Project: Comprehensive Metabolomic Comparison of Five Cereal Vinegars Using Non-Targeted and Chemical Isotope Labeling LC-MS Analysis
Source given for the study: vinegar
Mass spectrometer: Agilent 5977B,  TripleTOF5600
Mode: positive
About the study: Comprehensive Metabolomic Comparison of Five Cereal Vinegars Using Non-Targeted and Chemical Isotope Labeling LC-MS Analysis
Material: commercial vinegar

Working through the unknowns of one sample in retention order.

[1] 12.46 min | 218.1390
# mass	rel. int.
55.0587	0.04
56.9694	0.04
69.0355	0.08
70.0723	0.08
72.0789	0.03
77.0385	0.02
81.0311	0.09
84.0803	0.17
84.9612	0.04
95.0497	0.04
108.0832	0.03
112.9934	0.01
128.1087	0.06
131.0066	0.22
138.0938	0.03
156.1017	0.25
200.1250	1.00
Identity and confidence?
Composition C10H20NO4+; not identified further. This scan alone may not settle the call.

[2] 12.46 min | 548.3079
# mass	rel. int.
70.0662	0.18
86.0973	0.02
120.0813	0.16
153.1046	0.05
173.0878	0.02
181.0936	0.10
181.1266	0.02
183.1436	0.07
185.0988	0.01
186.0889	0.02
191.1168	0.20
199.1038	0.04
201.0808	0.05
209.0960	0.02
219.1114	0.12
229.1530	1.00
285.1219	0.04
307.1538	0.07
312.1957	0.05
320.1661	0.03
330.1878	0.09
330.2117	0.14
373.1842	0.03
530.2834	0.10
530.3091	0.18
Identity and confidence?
Small ions: 120.0813 C8H10N+, 70.0662 C4H8N+. Commonly read as 120.0813 (phenylalanine immonium), 70.0662 (proline immonium), though other structures fit.

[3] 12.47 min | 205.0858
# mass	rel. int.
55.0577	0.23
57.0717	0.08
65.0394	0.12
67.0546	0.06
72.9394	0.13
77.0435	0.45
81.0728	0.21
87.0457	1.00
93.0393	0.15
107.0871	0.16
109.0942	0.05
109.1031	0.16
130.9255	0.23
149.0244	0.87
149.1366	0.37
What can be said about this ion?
Ion formula probably C12H13O3+. This scan alone may not settle the call. Much of the strong signal is not assigned to this ion.

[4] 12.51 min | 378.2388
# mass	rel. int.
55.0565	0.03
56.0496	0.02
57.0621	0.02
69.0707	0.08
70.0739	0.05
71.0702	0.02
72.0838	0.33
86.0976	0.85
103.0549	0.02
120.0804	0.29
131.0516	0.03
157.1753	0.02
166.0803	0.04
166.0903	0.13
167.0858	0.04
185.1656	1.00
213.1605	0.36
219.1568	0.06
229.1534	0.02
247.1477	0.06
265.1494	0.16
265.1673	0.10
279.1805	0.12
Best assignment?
Tentatively Ile-Val-Phe, CCC(C)C(N)C(=O)NC(C(=O)NC(Cc1ccccc1)C(=O)O)C(C)C or a related isomer (C20H31N3O4, [M+H]+). (p = 0.53).
Peaks: 69.0707 C5H9+ | 86.0976 C5H12N+ | 120.0804 C8H10N+ | 185.1656 C10H21N2O+ loss of C10H11NO3 | 213.1605 C11H21N2O2+ loss of C9H11NO2 | 247.1477 C19H19+ loss of CH13N3O4
Ranked candidates for C20H31N3O4 [M+H]+: Ile-Val-Phe, CCC(C)C(N)C(=O)NC(C(=O)NC(Cc1ccccc1)C(=O)O)C(C)C (43%) | Leu-Val-Phe, CC(C)CC(N)C(=O)NC(C(=O)NC(Cc1ccccc1)C(=O)O)C(C)C (4%) | Val-Ile-Phe, CCC(C)C(NC(=O)C(N)C(C)C)C(=O)NC(Cc1ccccc1)C(=O)O (3%) | something else (50%)

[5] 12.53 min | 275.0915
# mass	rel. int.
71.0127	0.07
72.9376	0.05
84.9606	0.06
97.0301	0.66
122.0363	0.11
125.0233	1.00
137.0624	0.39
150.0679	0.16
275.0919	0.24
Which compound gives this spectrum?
Ion formula probably C15H15O5+. (p = 0.57).
Peaks: 71.0127 C3H3O2+ | 122.0363 C7H6O2+• | 125.0233 C6H5O3+ loss of C9H10O2 | 150.0679 C9H10O2+• | 275.0919 C15H15O5+ precursor

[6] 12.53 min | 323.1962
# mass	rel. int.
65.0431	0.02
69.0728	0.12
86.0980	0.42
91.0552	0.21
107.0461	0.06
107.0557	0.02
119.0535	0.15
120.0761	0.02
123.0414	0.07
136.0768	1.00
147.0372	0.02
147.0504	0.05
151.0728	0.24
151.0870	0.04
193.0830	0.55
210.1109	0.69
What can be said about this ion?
Composition C17H27N2O4+; not identified further. This scan alone may not settle the call.

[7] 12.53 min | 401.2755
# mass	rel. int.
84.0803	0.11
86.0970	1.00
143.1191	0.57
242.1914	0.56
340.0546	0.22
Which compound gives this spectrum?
Ion formula probably C19H37N4O5+. (p = 0.51).
Peaks: 84.0803 C5H10N+ | 86.0970 C5H12N+ | 143.1191 C7H15N2O+ | 242.1914 C17H24N+ loss of C2H13N3O5

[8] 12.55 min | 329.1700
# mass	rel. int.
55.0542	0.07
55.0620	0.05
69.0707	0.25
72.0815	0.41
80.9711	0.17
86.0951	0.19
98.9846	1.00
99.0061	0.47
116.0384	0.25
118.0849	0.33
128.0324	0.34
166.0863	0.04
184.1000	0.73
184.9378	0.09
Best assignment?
Small ions: 72.0815 C4H10N+, 69.0707 C5H9+, 55.0542 C4H7+.

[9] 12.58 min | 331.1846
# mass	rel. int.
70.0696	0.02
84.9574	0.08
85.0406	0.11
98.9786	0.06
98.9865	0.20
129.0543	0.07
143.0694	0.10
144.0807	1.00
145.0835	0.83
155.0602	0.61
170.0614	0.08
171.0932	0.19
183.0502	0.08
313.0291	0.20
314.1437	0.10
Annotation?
Likely formula C18H23N3O3 ([M+H]+, ion C18H24N3O3+). Likely class: Carboxylic acids and derivatives. What was isolated is the M+1 isotope of that ion. (p = 0.89)

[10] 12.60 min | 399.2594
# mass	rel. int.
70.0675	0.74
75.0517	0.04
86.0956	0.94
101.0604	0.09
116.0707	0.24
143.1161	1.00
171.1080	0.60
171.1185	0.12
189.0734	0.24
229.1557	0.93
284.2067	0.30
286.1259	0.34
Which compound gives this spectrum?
Likely formula C19H34N4O5 ([M+H]+, ion C19H35N4O5+). (p = 0.95).
Peaks: 86.0956 C5H12N+ | 101.0604 C5H9O2+ | 116.0707 C5H10NO2+ | 171.1185 C13H15+ | 229.1557 C11H21N2O3+ loss of C8H14N2O2 | 286.1259 C11H18N4O5+•
Ranked candidates for C19H34N4O5 [M+H]+: CCC(C)C(NC(=O)CN)C(=O)NC(C(=O)N1CCCC1C(=O)O)C(C)CC (in silico) (7%) | CCC(C)C(NC(=O)CN)C(=O)NC(CC(C)C)C(=O)N1CCCC1C(=O)O (in silico) (6%) | something else (87%)

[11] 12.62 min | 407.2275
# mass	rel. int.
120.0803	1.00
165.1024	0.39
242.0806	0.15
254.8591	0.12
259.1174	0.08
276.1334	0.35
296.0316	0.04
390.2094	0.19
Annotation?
Tentatively Phe-Gln-Leu, CC(C)CC(NC(=O)C(CCC(N)=O)NC(=O)C(N)Cc1ccccc1)C(=O)O or a related isomer (C20H30N4O5, [M+H]+). Likely class: Polypeptides. (p = 0.52).
Peaks: 120.0803 C8H10N+ | 165.1024 C9H13N2O+ | 276.1334 C14H18N3O3+ loss of C6H13NO2
Ranked candidates for C20H30N4O5 [M+H]+: Phe-Gln-Leu, CC(C)CC(NC(=O)C(CCC(N)=O)NC(=O)C(N)Cc1ccccc1)C(=O)O (15%) | Phe-Gln-Ile, CCC(C)C(NC(=O)C(CCC(N)=O)NC(=O)C(N)Cc1ccccc1)C(=O)O (8%) | something else (77%)

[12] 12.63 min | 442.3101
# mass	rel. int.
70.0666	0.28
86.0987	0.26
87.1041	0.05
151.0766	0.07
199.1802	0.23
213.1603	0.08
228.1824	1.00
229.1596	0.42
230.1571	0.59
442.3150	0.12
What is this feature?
Likely formula C22H40N4O5 ([M+H]+, ion C22H41N4O5+). What was isolated is the M+1 isotope of that ion. (p = 0.88)

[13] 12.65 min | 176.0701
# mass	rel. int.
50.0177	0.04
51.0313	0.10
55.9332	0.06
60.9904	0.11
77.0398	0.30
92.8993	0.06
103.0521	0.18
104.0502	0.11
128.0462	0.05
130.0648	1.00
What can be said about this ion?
Likely formula C10H9NO2 ([M+H]+, ion C10H10NO2+). (p = 0.87).
Peaks: 77.0398 C6H5+ loss of C4H5NO2 | 104.0502 C7H6N+ loss of C3H4O2 | 130.0648 C9H8N+ loss of CH2O2

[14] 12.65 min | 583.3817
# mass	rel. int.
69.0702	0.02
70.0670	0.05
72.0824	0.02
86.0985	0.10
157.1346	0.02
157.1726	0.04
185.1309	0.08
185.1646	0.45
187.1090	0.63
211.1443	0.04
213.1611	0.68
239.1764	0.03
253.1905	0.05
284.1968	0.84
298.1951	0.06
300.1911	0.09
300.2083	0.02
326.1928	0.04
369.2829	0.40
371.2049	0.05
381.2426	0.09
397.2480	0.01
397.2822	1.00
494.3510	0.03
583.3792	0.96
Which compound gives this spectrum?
Tentatively CC(C)CC(NC(=O)C(C)NC(=O)C1CCCN1C(=O)C(CC(C)C)NC(=O)C(N)C(C)C)C(=O)NC(C)C(=O)O or a related isomer (C28H50N6O7, [M+H]+). (p = 0.51).
Peaks: 185.1646 C10H21N2O+ | 187.1090 C8H15N2O3+ | 213.1611 C11H21N2O2+ | 253.1905 C14H25N2O2+ | 284.1968 C14H26N3O3+ | 369.2829 C14H37N6O5+ | 397.2822 C20H37N4O4+ loss of C8H14N2O3 | 583.3792 C28H51N6O7+ precursor

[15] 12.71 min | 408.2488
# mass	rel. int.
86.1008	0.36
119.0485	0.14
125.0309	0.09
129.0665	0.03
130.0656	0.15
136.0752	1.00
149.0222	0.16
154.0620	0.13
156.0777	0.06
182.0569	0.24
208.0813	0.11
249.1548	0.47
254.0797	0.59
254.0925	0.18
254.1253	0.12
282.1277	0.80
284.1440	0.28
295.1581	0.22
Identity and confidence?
Likely formula C21H33N3O5 ([M+H]+, ion C21H34N3O5+).

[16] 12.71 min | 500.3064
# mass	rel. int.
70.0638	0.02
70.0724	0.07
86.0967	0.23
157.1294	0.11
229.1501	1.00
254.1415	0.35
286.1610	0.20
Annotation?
Ion formula probably C23H42N5O7+. This scan alone may not settle the call. Much of the strong signal is not assigned to this ion.
